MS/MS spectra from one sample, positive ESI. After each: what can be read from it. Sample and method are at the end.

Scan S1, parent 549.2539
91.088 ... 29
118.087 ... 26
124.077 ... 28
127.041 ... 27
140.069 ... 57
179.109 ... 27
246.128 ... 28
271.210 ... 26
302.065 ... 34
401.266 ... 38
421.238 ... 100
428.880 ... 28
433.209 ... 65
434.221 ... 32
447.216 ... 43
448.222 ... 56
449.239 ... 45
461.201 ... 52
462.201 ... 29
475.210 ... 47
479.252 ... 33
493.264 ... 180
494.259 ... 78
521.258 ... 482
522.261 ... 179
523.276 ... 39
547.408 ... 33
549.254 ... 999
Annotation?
Tentative composition C33H33N4O4+. Retention 686 s.
Annotated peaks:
549.254 = precursor
521.258 = C32H33N4O3+ (CO lost)
493.264 = C31H33N4O2+ (C2O2 lost)
461.201 = C29H25N4O2+ (C4H8O2 lost)
449.239 = C29H29N4O+ (C4H4O3 lost)
246.128 = C18H16N+
179.109 = C11H15O2+
127.041 = C6H7O3+
124.077 = C7H10NO+
118.087 = C5H12NO2+
91.088 = C3H11N2O+

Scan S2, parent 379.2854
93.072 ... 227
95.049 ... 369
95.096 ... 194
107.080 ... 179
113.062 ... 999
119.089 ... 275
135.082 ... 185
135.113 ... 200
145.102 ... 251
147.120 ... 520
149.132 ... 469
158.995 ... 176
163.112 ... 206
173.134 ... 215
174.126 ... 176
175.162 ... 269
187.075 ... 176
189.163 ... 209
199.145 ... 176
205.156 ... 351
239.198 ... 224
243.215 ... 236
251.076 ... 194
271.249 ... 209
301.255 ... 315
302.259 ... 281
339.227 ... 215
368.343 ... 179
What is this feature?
By mass alone: 173.134 C13H17+, 145.102 C11H13+, 135.113 C5H15N2O2+, 93.072 C7H9+. Retention 689 s.

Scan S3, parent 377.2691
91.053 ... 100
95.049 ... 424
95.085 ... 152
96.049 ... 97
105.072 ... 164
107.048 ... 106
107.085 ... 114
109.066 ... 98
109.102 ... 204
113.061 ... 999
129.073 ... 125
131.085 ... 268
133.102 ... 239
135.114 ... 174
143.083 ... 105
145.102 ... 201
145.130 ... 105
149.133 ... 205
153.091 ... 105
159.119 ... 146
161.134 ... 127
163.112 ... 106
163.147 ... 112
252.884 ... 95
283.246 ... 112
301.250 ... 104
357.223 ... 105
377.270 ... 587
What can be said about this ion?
By mass alone: 161.134 C12H17+, 145.102 C11H13+, 133.102 C10H13+, 109.102 C8H13+, 109.066 C7H9O+. Candidate ion formulas, none certain: C21H38NaO4+ (88% of fragment height). Retention 697 s.

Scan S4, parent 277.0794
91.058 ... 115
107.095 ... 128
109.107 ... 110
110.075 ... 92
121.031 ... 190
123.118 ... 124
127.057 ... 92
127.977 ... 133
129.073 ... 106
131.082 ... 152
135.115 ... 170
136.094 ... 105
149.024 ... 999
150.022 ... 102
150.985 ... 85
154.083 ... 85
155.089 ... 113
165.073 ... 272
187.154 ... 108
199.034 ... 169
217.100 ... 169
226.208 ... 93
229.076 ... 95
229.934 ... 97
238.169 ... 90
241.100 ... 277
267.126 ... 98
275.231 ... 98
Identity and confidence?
Mass differences fit HCl to 241.100. Candidate ion formulas, none certain: C11H18ClN2O2S+ (76% of fragment height). Retention 712 s.

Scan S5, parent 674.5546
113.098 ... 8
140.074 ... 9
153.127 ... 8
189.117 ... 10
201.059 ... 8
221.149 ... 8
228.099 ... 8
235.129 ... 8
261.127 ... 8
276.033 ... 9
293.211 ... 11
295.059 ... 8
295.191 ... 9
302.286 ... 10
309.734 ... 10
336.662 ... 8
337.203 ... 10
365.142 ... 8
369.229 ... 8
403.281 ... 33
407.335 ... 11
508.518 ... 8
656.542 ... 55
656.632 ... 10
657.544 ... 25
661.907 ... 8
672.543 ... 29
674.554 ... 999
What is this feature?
Reads as inorganic or metal-containing ion. A better scan would help confirm this. Retention 712 s.

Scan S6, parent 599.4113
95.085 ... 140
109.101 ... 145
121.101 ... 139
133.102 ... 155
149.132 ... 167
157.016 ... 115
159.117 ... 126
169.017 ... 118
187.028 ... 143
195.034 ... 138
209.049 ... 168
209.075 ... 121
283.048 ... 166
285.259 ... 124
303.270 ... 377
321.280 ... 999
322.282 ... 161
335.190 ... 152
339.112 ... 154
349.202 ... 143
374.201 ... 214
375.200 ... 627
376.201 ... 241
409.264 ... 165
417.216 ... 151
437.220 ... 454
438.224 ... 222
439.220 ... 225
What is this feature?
By mass alone: 133.102 C10H13+. Retention 717 s.

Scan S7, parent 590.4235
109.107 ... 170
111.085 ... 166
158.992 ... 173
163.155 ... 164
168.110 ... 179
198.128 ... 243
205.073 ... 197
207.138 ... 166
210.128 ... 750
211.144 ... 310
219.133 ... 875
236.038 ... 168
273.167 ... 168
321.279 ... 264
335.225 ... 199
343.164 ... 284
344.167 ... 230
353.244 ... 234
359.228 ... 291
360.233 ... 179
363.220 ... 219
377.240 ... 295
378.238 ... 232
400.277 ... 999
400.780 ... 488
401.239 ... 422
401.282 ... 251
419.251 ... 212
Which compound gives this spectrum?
By mass alone: 163.155 C6H19N4O+. Retention 718 s.

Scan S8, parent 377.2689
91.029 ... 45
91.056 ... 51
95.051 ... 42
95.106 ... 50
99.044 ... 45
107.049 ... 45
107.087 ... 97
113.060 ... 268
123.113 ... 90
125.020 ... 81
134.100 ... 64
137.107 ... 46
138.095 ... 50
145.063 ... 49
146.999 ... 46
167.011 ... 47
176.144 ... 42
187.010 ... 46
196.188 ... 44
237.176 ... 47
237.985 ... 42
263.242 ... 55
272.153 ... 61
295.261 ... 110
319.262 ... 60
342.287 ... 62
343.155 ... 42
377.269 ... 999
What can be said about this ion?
By mass alone: 107.087 C8H11+. Retention 722 s.

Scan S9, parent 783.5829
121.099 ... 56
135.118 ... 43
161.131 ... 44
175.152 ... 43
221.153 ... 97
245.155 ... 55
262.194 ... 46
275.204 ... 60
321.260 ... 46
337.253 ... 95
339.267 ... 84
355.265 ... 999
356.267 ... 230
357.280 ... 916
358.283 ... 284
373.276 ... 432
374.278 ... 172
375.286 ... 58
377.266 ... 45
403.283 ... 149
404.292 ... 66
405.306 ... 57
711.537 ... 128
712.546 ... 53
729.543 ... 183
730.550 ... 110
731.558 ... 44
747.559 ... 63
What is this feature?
[M+H]+ of C48H78O8; a weak lead is CC(CCC(=O)O)C1CCC2C3C(O)CC4CC(OC(=O)CCC(C)C5CCC6C7C(O)CC8CC(O)CCC8(C)C7CC(O)C56C)CCC4(C)C3CCC12C or something close to it. Retention 723 s.
Annotated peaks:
747.559 = C48H75O6+ (2 H2O lost)
729.543 = C48H73O5+ (3 H2O lost)
711.537 = C48H71O4+ (H8O4 lost)
403.283 = C25H39O4+
373.276 = C24H37O3+
357.280 = C24H37O2+
355.265 = C24H35O2+
339.267 = C24H35O+
337.253 = C24H33O+
321.260 = C24H33+
275.204 = C18H27O2+
245.155 = C16H21O2+
221.153 = C14H21O2+
135.118 = C10H15+
Possible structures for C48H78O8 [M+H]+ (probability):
CC(CCC(=O)O)C1CCC2C3C(O)CC4CC(OC(=O)CCC(C)C5CCC6C7C(O)CC8CC(O)CCC8(C)C7CC(O)C56C)CCC4(C)C3CCC12C: 0.29
CC(CCC(=O)OC1CCC2(C)C(C1)CC(O)C1C2CC(O)C2(C)C(C(C)CCC(=O)O)CCC12)C1CCC2C3CCC4CC(O)CCC4(C)C3CC(O)C12C: 0.12
CC(CCC(=O)OC1CCC2(C)C(C1)CC(O)C1C2CC(O)C2(C)C(C(C)CCC(=O)O)CCC12)C1CCC2C3C(O)CC4CC(O)CCC4(C)C3CCC12C: 0.07
other: 0.52

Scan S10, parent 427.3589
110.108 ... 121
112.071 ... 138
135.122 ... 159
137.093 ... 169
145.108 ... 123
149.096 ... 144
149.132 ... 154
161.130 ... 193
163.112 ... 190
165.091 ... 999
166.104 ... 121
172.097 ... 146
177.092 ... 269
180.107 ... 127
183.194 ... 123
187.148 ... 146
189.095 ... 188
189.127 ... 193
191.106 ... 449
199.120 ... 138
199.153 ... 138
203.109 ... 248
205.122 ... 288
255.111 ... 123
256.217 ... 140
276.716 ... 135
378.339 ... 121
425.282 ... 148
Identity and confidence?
Tentative composition C29H47O2+. Retention 725 s.

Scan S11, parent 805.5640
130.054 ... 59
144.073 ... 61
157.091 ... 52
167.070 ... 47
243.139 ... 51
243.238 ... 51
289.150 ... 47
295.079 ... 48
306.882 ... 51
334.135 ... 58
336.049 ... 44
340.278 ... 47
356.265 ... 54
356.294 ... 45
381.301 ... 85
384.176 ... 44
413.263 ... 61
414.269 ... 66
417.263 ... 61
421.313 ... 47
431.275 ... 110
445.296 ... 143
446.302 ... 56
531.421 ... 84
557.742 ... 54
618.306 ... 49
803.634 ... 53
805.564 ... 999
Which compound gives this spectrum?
C48H78NaO8+; most likely C48H78O8 as [M+Na]+. No structure assigned. Another ion of the same compound would help confirm this. Retention 728 s.
Annotated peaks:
805.564 = precursor
243.139 = C16H19O2+

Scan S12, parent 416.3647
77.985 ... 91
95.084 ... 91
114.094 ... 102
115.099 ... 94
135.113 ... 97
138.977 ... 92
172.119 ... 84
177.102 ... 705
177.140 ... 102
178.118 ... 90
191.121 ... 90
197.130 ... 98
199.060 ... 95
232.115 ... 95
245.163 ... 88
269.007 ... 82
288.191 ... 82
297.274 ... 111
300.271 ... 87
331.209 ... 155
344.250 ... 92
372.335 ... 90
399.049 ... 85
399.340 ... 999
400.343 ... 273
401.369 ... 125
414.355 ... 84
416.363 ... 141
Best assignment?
Candidate ion formulas, none certain: C26H46N3O+ (39% of fragment height). If right, neutral C26H45N3O, [M+H]+. If C26H46N3O+: main product ions: 399.340 C26H43N2O+, 300.271 C21H34N+, 177.140 C11H17N2+, 177.102 C10H13N2O+. Retention 745 s.

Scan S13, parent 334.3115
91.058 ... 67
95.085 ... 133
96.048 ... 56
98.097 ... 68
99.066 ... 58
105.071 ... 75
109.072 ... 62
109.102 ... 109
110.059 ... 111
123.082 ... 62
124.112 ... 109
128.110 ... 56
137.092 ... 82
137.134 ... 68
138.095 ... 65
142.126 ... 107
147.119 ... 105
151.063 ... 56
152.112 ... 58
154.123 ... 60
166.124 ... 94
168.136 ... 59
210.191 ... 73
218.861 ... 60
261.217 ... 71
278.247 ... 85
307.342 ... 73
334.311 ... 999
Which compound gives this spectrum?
Tentative composition C22H40NO+. A better scan would help confirm this. Retention 754 s.

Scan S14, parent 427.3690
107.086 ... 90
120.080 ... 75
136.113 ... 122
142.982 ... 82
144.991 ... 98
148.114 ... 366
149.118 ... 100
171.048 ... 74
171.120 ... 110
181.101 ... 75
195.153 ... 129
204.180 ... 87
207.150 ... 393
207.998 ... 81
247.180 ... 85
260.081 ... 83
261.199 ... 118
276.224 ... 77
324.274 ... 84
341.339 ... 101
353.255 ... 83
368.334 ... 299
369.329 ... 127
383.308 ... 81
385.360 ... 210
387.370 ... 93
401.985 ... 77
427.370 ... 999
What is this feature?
Mass differences fit C2H2O to 385.360. By mass alone: 136.113 C9H14N+, 107.086 C8H11+. Candidate ion formulas, none certain: C28H47N2O+ (53% of fragment height). Retention 759 s.

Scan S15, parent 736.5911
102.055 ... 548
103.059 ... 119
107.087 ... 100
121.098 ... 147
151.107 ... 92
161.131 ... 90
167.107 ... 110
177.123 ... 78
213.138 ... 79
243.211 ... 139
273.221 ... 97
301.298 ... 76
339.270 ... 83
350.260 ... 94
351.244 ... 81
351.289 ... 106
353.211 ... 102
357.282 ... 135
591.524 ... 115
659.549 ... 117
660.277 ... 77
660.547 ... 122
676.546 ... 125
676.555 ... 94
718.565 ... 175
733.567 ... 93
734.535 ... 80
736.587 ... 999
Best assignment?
By mass alone: 151.107 C5H15N2O3+, 107.087 C8H11+, 102.055 C4H8NO2+. Retention 764 s.

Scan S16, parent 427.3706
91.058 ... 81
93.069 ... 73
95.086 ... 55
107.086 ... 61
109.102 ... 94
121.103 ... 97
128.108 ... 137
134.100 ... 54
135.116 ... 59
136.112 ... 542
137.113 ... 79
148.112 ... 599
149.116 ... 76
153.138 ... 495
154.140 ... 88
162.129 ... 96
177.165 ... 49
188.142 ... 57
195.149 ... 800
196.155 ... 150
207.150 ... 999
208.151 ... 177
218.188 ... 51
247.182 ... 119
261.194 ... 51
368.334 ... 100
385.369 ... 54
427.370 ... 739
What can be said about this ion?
Candidate ion formulas, none certain: C28H47N2O+ (75% of fragment height). If right, neutral C28H46N2O, [M+H]+. If C28H47N2O+: main product ions: 368.334 C26H42N+, 247.182 C15H23N2O+, 207.150 C12H19N2O+, 195.149 C11H19N2O+, 177.165 C13H21+, 162.129 C11H16N+, 153.138 C9H17N2+, 148.112 C10H14N+, 136.112 C9H14N+, 135.116 C10H15+, 128.108 C7H14NO+, 121.103 C9H13+, 109.102 C8H13+, 107.086 C8H11+, 95.086 C7H11+. Retention 767 s.

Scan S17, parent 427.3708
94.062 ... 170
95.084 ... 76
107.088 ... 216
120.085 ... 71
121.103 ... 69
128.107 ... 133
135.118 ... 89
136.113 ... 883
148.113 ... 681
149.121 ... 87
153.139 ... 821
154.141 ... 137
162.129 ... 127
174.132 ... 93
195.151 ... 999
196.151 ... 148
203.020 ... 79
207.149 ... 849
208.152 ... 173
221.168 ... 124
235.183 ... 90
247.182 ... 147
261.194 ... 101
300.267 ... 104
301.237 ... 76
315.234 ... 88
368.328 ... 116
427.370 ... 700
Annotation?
Candidate ion formulas, none certain: C28H47N2O+ (66% of fragment height). If right, neutral C28H46N2O, [M+H]+. If C28H47N2O+: fragment formulas: 300.267 C21H34N+, 247.182 C15H23N2O+, 235.183 C14H23N2O+, 207.149 C12H19N2O+, 195.151 C11H19N2O+, 162.129 C11H16N+, 153.139 C9H17N2+, 148.113 C10H14N+, 136.113 C9H14N+, 135.118 C10H15+, 128.107 C7H14NO+. Retention 768 s.

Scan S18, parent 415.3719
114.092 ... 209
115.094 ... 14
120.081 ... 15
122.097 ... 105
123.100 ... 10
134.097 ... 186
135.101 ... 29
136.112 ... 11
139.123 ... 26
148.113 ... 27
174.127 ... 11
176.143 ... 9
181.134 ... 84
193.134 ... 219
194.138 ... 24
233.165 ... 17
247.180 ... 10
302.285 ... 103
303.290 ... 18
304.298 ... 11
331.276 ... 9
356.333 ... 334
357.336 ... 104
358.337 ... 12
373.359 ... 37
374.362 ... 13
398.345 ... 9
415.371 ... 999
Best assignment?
Tentative composition C27H47N2O+. Retention 772 s.
Annotated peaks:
415.371 = precursor
373.359 = C25H45N2+ (C2H2O lost)
356.333 = C25H42N+ (C2H5NO lost)
302.285 = C21H36N+ (C6H11NO lost)
233.165 = C14H21N2O+ (C13H26 lost)
193.134 = C11H17N2O+
181.134 = C10H17N2O+
148.113 = C10H14N+
139.123 = C8H15N2+
134.097 = C9H12N+
122.097 = C8H12N+
120.081 = C8H10N+
114.092 = C6H12NO+

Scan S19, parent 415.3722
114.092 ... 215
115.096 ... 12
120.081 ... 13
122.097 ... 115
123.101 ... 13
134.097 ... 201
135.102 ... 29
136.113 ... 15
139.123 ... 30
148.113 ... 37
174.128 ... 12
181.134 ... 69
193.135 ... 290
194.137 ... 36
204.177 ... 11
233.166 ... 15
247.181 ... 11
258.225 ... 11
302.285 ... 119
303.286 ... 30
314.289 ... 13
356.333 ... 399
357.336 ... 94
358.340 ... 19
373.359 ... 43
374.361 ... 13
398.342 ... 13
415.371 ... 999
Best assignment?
Tentative composition C27H47N2O+. Retention 773 s.
Annotated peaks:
415.371 = precursor
373.359 = C25H45N2+ (C2H2O lost)
356.333 = C25H42N+ (C2H5NO lost)
302.285 = C21H36N+ (C6H11NO lost)
193.135 = C11H17N2O+
181.134 = C10H17N2O+
148.113 = C10H14N+
139.123 = C8H15N2+
134.097 = C9H12N+
122.097 = C8H12N+
114.092 = C6H12NO+

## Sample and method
The study covers: Homo sapiens, Rattus norvegicus
Mass spectrometer: maXis
Preparation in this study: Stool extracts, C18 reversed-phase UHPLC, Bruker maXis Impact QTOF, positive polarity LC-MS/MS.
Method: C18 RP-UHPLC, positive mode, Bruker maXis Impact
Material: stool
Data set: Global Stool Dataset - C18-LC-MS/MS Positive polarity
